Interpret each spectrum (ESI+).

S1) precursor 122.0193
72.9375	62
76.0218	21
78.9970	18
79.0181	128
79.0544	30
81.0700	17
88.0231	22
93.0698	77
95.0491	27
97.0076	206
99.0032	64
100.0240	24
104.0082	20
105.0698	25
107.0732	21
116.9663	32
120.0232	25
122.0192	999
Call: No confident formula. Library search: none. It comes off at 3.3 min.

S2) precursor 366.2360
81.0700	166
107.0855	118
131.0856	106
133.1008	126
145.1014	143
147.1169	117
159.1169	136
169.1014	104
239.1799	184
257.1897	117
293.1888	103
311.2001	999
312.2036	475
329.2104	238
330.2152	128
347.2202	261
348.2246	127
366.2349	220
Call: Likely formula C17H33N3O4 ([M+Na]+, ion C17H33N3NaO4+). This scan alone may not settle the call. (p = 0.87). It comes off at 3.0 min.
Assigned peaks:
  m/z 81.0700 C6H9+
  m/z 107.0855 C8H11+
  m/z 131.0856 C10H11+
  m/z 133.1008 C10H13+
  m/z 145.1014 C11H13+
  m/z 147.1169 C11H15+
  m/z 159.1169 C12H15+
  m/z 169.1014 C13H13+
  m/z 257.1897 C16H23N3+•
  m/z 366.2349 C17H33N3NaO4+ precursor

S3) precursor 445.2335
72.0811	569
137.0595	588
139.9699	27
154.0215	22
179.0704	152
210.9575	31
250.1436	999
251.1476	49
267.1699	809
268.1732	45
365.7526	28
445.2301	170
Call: [M+H]+ of C24H32N2O6; best candidate, uncertain: JBIR-94, COc1cc(CCC(=O)NCCCCNC(=O)CCc2ccc(O)c(OC)c2)ccc1O. (p = 0.70). It comes off at 3.4 min.
Structure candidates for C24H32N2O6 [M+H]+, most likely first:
  JBIR-94, COc1cc(CCC(=O)NCCCCNC(=O)CCc2ccc(O)c(OC)c2)ccc1O, p=70%
  other, p=30%
Assigned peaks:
  m/z 72.0811 C4H10N+
  m/z 137.0595 C8H9O2+
  m/z 179.0704 C10H11O3+
  m/z 250.1436 C14H20NO3+
  m/z 267.1699 C14H23N2O3+
  m/z 445.2301 C24H33N2O6+ precursor

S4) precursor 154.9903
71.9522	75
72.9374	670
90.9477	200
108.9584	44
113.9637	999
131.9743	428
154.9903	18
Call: Likely inorganic or metal-containing ion. (p = 0.80). It comes off at 3.3 min.

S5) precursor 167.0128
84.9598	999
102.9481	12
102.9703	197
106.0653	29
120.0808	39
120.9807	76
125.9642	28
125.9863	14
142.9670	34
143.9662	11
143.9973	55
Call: Likely calcium adduct ion: CaC5H7N2O2+. (p = 0.86). It comes off at 3.1 min.

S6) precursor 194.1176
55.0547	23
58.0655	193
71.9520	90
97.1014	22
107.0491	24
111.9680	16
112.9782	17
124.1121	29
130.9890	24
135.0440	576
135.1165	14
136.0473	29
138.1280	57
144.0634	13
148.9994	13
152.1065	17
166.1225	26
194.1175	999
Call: Likely formula C11H16NO2 ([M]+, ion C11H16NO2+). (p = 0.78). It comes off at 2.9 min.
Structure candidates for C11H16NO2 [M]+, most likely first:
  (4-carboxyphenyl)methyl-trimethylazanium, C[N+](C)(C)Cc1ccc(C(=O)O)cc1, p=48%
  (3-carboxyphenyl)methyl-trimethylazanium, C[N+](C)(C)Cc1cccc(C(=O)O)c1, p=3%
  other, p=49%
Assigned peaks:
  m/z 58.0655 C3H8N+
  m/z 107.0491 C7H7O+ loss of C4H9NO
  m/z 124.1121 C8H14N+ loss of C3H2O2
  m/z 135.0440 C8H7O2+ loss of C3H9N
  m/z 138.1280 C9H16N+ loss of C2O2
  m/z 166.1225 C10H16NO+ loss of CO
  m/z 194.1175 C11H16NO2+ precursor

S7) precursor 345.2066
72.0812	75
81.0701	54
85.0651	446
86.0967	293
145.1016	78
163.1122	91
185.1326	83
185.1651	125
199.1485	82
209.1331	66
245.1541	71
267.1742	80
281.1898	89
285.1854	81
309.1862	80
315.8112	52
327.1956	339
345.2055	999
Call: Precursor loses H2O to 327.1956, C2H4O2 to 285.1854, CH2O2 + H2O to 281.1898, C6H10O4 to 199.1485. By mass alone: 163.1122 C11H15O+, 145.1016 C11H13+, 86.0967 C5H12N+, 85.0651 C5H9O+, 81.0701 C6H9+, 72.0812 C4H10N+. No confident formula. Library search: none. It comes off at 2.9 min.

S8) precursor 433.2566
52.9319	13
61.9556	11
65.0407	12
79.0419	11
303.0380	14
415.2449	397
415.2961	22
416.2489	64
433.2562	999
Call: Likely formula C23H38O6 ([M+Na]+, ion C23H38NaO6+). (p = 0.84). It comes off at 3.1 min.
Structure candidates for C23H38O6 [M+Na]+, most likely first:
  ornoprostil, CCCCC(C)CC(O)C=CC1C(O)CC(=O)C1CC(=O)CCCCC(=O)OC, p=43%
  other, p=57%
Assigned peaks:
  m/z 415.2449 C23H36NaO5+ loss of H2O
  m/z 433.2562 C23H38NaO6+ precursor

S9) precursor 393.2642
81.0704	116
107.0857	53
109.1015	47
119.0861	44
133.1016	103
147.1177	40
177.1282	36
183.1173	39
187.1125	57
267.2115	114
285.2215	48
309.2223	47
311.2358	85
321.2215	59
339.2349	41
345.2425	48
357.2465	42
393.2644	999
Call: Tentative composition C23H37O5+. (p = 0.68). It comes off at 3.1 min.
Structure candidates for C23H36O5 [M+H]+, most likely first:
  CC(CCC(=O)O)C1CCC2C(C=O)C(C3(C)CCC(O)CC3=O)CCC12C, p=16%
  CC(=O)OC1CC2(C)C(CCC3C2CCC2(C)C(C(=O)CO)CCC32)CC1O, p=4%
  CC12CCC(O)CC1CCC1C2CCC2(C)C1CCC21OCOC12COCO2, p=4%
  other, p=76%
Assigned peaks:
  m/z 81.0704 C6H9+
  m/z 107.0857 C8H11+
  m/z 109.1015 C8H13+
  m/z 119.0861 C9H11+
  m/z 133.1016 C10H13+
  m/z 147.1177 C11H15+
  m/z 177.1282 C12H17O+
  m/z 183.1173 C14H15+
  m/z 187.1125 C13H15O+
  m/z 267.2115 C20H27+
  m/z 285.2215 C20H29O+
  m/z 309.2223 C22H29O+ loss of CH8O4
  m/z 311.2358 C22H31O+ loss of CH6O4
  m/z 321.2215 C23H29O+ loss of H8O4
  m/z 345.2425 C22H33O3+ loss of CH4O2
  m/z 393.2644 C23H37O5+ precursor

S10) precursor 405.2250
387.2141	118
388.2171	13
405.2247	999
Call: Likely formula C21H34O6 ([M+Na]+, ion C21H34NaO6+). (p = 0.98). It comes off at 3.0 min.
Structure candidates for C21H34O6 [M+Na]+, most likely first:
  Sarcostin, CC(O)C1(O)CCC2(O)C3(O)CC=C4CC(O)CCC4(C)C3CC(O)C12C, p=16%
  CC(O)C1(O)CCC2(O)C3CC=C4CC(O)CCC4(C)C3C(O)C2(O)C1C, p=3%
  other, p=81%
Assigned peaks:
  m/z 387.2141 C21H32NaO5+ loss of H2O
  m/z 405.2247 C21H34NaO6+ precursor

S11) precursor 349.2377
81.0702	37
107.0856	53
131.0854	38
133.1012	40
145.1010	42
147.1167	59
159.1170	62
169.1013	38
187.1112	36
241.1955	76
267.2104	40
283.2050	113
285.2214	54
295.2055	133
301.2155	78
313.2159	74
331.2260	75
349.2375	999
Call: [M+H]+ of C21H32O4; best candidate, uncertain: Alfadolone, CC12CC(=O)C3C(CCC4CC(O)CCC43C)C1CCC2C(=O)CO. Class: Steroids and steroid derivatives. (p = 0.61). It comes off at 3.3 min.
Structure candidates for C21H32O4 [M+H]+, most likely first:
  Alfadolone, CC12CC(=O)C3C(CCC4CC(O)CCC43C)C1CCC2C(=O)CO, p=61%
  CC(=O)C1(O)CCC2C3CCC4CC(O)CCC4(C)C3C(=O)CC21C, p=7%
  CC12CCCCC1CCC1C2C2CC3(C(O)O2)C(C(=O)CO)CCC13, p=5%
  CC12CCC(O)CC1CCC1C2C(=O)CC2(C)C1CCC(=O)C2(C)O, p=4%
  other, p=23%
Assigned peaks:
  m/z 81.0702 C6H9+
  m/z 107.0856 C8H11+
  m/z 131.0854 C10H11+
  m/z 133.1012 C10H13+
  m/z 145.1010 C11H13+
  m/z 147.1167 C11H15+
  m/z 159.1170 C12H15+
  m/z 169.1013 C13H13+
  m/z 187.1112 C13H15O+
  m/z 241.1955 C18H25+
  m/z 267.2104 C20H27+ loss of CH6O4
  m/z 283.2050 C20H27O+ loss of CH6O3
  m/z 285.2214 C20H29O+ loss of CH2O2 + H2O
  m/z 295.2055 C21H27O+ loss of 3 H2O
  m/z 301.2155 C20H29O2+ loss of CH4O2
  m/z 313.2159 C21H29O2+ loss of 2 H2O
  m/z 331.2260 C21H31O3+ loss of H2O
  m/z 349.2375 C21H33O4+ precursor

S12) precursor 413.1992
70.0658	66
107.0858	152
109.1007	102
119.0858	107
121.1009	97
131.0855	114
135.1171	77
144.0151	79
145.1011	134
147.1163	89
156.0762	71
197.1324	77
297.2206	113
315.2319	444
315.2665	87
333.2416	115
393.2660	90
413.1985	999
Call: Precursor loses SO3 to 333.2416. By mass alone: 156.0762 C6H10N3O2+, 147.1163 C11H15+, 145.1011 C11H13+, 135.1171 C10H15+, 131.0855 C10H11+, 121.1009 C9H13+, 119.0858 C9H11+, 109.1007 C8H13+, 107.0858 C8H11+, 70.0658 C4H8N+. No confident formula. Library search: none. It comes off at 3.0 min.

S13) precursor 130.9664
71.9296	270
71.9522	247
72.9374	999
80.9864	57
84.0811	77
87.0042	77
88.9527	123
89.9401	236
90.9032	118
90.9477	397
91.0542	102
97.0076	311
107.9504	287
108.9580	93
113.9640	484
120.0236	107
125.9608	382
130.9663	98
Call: Likely inorganic or metal-containing ion. (p = 0.80). It comes off at 3.4 min.

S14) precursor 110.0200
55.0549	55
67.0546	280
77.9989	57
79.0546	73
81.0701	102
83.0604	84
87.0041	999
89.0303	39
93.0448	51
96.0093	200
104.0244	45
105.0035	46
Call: Likely magnesium adduct ion: MgC2H4N3O+. This scan alone may not settle the call. (p = 0.90). It comes off at 3.1 min.

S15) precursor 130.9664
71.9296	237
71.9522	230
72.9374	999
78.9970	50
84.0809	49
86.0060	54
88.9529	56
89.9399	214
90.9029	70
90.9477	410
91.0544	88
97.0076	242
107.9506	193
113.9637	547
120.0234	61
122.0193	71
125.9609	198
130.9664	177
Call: Likely inorganic or metal-containing ion. (p = 0.80). It comes off at 3.0 min.

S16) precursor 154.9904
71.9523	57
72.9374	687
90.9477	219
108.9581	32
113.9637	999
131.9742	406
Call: Likely inorganic or metal-containing ion. (p = 0.80). It comes off at 2.9 min.

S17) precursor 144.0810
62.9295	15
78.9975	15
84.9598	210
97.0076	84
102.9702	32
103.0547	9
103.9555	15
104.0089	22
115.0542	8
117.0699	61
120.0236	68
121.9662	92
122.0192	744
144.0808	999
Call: Tentative composition C10H10N+. This ion alone may not settle the call. It comes off at 3.2 min.

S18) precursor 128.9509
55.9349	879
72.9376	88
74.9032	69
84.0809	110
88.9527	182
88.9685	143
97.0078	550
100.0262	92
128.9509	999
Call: Likely inorganic or metal-containing ion. (p = 0.80). It comes off at 3.2 min.

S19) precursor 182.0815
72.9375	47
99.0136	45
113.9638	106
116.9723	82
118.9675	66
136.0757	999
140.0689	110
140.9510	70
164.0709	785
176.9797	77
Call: Likely formula C9H11NO3 ([M+H]+, ion C9H12NO3+). (p = 0.88). It comes off at 3.1 min.
Structure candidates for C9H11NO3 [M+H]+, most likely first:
  Tyrosine, NC(Cc1ccc(O)cc1)C(=O)O, p=13%
  other, p=87%
Assigned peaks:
  m/z 136.0757 C8H10NO+ loss of CH2O2
  m/z 164.0709 C9H10NO2+ loss of H2O

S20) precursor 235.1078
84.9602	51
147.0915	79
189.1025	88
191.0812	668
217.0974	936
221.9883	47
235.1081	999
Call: [M+H]+ of C12H14N2O3; best candidate, uncertain: 4-(2-hydroxyethyl)-6,7-dimethyl-1H-quinoxaline-2,3-dione, Cc1cc2[nH]c(=O)c(=O)n(CCO)c2cc1C. (p = 0.55). It comes off at 2.9 min.
Structure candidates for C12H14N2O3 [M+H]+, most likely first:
  4-(2-hydroxyethyl)-6,7-dimethyl-1H-quinoxaline-2,3-dione, Cc1cc2[nH]c(=O)c(=O)n(CCO)c2cc1C, p=55%
  other, p=45%
Assigned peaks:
  m/z 147.0915 C9H11N2+ loss of C3H4O3
  m/z 189.1025 C11H13N2O+ loss of CH2O2
  m/z 191.0812 C10H11N2O2+ loss of C2H4O
  m/z 217.0974 C12H13N2O2+ loss of H2O
  m/z 235.1081 C12H15N2O3+ precursor

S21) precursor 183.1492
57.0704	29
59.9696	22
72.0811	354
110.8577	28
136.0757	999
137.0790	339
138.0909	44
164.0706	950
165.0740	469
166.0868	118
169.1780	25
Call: The ion is C10H19N2O+. Some main peaks are unassigned, so the spectrum may be mixed. It comes off at 3.3 min.

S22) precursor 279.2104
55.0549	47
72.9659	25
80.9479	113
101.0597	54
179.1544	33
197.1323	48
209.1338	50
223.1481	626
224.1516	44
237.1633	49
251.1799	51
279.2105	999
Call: Precursor loses C4H8 to 223.1481. Tentative formulas, best first: C21H27+ 0.87. Under C21H27+: main product ions: 251.1799 C19H23+, 237.1633 C18H21+, 223.1481 C17H19+, 197.1323 C15H17+, 55.0549 C4H7+. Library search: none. It comes off at 3.3 min.

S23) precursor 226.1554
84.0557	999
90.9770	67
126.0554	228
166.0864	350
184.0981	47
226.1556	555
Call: By mass alone: 126.0554 C6H8NO2+, 84.0557 C3H6N3+. Tentative formulas, best first: C11H20N3O2+ 0.36. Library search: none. It comes off at 2.8 min.

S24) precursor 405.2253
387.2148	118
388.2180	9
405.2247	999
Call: Tentative composition C21H34NaO6+. (p = 0.69). It comes off at 2.9 min.
Assigned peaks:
  m/z 387.2148 C21H32NaO5+ loss of H2O
  m/z 405.2247 C21H34NaO6+ precursor

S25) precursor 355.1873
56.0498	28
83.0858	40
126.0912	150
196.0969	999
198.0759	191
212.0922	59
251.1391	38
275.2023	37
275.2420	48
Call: By mass alone: 126.0912 C7H12NO+. Tentative formulas, best first: C17H27N2O6+ 0.16. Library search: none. It comes off at 3.1 min.

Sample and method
Organism: Rattus norvegicus
MS platform: Q Exactive
Study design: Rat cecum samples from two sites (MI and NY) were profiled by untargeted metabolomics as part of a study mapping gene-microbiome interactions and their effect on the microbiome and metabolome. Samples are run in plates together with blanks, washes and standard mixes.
Setting: site MI
Method: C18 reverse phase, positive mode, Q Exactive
Material: cecum
Extract: 50% MeOH
Data set: CMI - SEED - Cecum Metabolomics
